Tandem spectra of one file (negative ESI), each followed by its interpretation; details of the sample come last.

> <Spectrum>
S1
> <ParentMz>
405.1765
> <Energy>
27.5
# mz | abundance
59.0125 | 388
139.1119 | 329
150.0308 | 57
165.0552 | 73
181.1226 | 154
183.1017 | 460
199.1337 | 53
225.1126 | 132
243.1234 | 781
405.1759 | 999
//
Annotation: Losses from the precursor: C6H10O5 to 243.1234. Low-mass fragments fit 150.0308 C6H4N3O2-.

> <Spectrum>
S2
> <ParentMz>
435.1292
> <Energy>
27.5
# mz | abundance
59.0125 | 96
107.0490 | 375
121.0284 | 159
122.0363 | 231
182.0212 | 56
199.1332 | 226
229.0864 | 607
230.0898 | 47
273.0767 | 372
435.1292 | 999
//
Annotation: Losses from the precursor: C6H10O5 to 273.0767. Low-mass fragments fit 122.0363 C5H4N3O-.

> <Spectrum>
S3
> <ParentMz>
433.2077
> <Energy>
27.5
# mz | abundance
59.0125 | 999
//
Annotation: The ion is C20H33O10-.

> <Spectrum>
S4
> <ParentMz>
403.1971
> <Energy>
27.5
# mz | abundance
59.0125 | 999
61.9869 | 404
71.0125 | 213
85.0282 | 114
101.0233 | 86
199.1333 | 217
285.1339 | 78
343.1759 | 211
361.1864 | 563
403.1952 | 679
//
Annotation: Losses from the precursor: C2H4O2 to 343.1759.

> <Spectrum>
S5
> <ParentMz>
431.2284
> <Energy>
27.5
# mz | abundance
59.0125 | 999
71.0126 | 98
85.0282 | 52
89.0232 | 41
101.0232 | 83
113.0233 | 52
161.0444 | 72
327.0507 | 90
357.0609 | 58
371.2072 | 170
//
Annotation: Ion formula probably C21H35O9-. This spectrum alone may not be enough to confirm it.

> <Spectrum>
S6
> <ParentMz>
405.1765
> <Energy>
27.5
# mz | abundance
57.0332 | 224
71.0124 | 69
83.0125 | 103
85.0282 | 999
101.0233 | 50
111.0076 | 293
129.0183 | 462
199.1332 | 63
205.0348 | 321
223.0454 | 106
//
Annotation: Ion C18H29O10-, likely [M-H]- of C18H30O10; structure open.

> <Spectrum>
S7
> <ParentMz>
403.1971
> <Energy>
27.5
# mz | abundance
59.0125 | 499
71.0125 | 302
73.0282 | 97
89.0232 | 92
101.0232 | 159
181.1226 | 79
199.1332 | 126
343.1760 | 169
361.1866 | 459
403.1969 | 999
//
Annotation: Ion formula probably C19H31O9-. This spectrum alone may not be enough to confirm it.

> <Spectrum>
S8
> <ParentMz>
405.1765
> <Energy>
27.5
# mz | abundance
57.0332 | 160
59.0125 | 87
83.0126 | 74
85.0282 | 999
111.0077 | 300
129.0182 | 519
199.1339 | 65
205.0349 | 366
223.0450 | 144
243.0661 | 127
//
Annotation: Ion C18H29O10-, likely [M-H]- of C18H30O10; structure open.

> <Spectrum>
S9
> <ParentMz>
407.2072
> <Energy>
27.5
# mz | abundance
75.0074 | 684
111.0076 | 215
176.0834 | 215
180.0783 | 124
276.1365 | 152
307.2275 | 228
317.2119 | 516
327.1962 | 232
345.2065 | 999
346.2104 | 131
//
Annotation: Ion C22H31O7-, likely [M-H]- of C22H32O7; structure open.

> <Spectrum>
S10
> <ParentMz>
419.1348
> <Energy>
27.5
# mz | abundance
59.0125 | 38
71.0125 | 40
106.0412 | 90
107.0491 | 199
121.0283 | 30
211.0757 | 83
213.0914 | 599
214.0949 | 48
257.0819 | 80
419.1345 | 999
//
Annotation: Candidate ion formulas, none certain: C20H21F2N4O2S- (score 0.88, explains 98%). The first would be C20H22F2N4O2S as [M-H]-. Low-mass fragments fit 106.0412 C5H4N3-.

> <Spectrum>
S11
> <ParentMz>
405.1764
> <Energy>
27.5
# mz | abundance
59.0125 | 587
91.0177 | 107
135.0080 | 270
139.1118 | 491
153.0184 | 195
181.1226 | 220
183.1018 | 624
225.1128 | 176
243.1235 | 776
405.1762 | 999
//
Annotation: Candidate ion formulas, none certain: C19H25N4O6- (score 0.11, explains 95%). Losses from the precursor: C6H10O5 to 243.1235, C6H12O6 to 225.1128.

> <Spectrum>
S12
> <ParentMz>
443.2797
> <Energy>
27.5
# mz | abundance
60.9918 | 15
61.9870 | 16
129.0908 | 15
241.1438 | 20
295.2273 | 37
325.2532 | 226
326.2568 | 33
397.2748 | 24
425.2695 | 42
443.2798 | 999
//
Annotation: The ion is C27H39O5-.

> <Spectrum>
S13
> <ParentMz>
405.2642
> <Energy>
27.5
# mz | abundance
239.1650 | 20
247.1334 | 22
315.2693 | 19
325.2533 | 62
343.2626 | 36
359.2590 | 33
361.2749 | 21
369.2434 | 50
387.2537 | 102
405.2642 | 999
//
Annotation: The ion is C24H37O5-.

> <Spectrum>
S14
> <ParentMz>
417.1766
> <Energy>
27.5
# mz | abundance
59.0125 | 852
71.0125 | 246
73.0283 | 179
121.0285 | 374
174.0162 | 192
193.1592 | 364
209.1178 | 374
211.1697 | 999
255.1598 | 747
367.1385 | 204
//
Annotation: Ion formula probably C19H29O10-.

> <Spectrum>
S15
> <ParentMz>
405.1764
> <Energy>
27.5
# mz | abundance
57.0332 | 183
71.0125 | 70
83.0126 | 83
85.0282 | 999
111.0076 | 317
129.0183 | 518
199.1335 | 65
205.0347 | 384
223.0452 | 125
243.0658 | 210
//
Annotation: Ion C18H29O10-, likely [M-H]- of C18H30O10; structure open.

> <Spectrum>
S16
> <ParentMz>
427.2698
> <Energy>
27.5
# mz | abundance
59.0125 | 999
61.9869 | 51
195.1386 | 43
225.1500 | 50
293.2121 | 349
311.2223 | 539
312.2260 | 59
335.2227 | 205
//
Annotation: The ion is C23H39O7-.

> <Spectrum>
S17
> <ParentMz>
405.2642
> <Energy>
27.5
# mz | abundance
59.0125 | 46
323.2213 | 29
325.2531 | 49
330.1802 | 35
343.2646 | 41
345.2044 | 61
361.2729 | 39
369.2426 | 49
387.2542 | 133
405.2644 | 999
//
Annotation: The ion is C24H37O5-.

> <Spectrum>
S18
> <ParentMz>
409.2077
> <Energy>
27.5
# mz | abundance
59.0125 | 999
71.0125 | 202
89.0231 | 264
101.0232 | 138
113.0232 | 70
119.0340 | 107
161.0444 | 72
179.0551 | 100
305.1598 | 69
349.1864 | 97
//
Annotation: Ion formula probably C18H33O10-. This spectrum alone may not be enough to confirm it.

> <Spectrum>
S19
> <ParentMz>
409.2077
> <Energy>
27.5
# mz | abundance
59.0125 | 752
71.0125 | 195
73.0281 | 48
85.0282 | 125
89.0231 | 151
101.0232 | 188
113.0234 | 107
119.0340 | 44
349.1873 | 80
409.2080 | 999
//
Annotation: Ion formula probably C18H33O10-. This spectrum alone may not be enough to confirm it.

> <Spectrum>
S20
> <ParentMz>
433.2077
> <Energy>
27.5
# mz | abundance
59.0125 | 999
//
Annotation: The ion is C20H33O10-.

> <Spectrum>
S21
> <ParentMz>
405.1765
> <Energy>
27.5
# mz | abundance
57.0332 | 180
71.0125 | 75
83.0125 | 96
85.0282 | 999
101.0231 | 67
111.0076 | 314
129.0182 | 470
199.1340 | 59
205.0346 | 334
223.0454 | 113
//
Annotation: Ion C18H29O10-, likely [M-H]- of C18H30O10; structure open.

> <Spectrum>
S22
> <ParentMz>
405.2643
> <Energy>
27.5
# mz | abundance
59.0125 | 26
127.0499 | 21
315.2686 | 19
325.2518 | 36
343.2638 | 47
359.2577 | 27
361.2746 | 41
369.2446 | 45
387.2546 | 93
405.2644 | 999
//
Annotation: The ion is C24H37O5-.

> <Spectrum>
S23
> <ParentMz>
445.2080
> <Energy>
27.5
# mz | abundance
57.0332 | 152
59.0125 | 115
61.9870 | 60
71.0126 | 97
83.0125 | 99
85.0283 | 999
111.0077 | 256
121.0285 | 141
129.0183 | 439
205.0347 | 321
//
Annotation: Ion C21H33O10-, likely [M-H]- of C21H34O10; structure open.

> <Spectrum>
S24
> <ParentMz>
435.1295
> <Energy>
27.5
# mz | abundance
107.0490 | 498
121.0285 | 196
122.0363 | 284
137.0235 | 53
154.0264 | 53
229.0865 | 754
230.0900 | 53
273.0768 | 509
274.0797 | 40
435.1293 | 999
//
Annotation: Losses from the precursor: C6H10O5 to 273.0768. Low-mass fragments fit 122.0363 C5H4N3O-.

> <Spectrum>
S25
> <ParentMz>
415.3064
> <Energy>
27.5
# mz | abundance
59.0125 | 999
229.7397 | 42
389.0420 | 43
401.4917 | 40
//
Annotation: Ion formula probably C23H43O6-.

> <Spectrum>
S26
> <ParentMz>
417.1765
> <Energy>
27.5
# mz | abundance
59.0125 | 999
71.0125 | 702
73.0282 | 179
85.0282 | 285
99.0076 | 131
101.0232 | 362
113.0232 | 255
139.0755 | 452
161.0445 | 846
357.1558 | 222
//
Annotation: Ion formula probably C19H29O10-. This spectrum alone may not be enough to confirm it.

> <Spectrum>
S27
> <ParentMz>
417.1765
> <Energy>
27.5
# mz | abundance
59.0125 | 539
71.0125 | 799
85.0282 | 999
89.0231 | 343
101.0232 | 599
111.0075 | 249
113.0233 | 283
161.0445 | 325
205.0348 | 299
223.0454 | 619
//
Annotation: Ion C19H29O10-, likely [M-H]- of C19H30O10; structure open.

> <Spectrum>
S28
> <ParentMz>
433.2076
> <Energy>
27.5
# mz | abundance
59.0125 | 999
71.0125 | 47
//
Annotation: The ion is C20H33O10-.

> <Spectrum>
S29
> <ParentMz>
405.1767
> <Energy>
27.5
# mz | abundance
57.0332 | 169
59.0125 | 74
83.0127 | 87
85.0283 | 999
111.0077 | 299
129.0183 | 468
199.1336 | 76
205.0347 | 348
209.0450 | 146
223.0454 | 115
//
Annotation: Ion C18H29O10-, likely [M-H]- of C18H30O10; structure open.

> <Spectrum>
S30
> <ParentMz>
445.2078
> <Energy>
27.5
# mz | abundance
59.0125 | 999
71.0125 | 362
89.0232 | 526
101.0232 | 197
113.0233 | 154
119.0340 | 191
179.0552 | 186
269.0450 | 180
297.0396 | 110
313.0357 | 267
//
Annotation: Ion formula probably C21H33O10-. This spectrum alone may not be enough to confirm it.

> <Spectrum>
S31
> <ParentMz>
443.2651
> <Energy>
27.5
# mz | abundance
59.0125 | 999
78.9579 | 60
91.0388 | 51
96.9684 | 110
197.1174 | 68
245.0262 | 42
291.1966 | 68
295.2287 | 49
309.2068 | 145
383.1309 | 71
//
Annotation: Ion formula probably C23H39O8-. This spectrum alone may not be enough to confirm it.

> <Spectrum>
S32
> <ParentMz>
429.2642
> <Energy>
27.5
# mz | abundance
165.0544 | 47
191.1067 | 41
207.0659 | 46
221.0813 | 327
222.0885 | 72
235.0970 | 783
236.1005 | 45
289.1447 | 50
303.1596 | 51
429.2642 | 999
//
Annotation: The ion is C26H37O5-.

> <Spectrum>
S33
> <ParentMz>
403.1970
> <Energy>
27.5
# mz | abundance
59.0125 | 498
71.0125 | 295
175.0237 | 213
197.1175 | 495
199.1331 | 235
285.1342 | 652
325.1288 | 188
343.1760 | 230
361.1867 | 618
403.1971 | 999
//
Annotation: Ion formula probably C19H31O9-.

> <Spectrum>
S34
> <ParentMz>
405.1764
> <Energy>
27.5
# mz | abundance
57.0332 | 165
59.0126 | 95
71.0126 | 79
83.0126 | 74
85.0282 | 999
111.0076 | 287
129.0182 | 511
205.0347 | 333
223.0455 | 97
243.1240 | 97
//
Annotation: Ion C18H29O10-, likely [M-H]- of C18H30O10; structure open.

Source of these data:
Organism listed for the study: Passiflora edulis
MS platform: Q Exactive
Title: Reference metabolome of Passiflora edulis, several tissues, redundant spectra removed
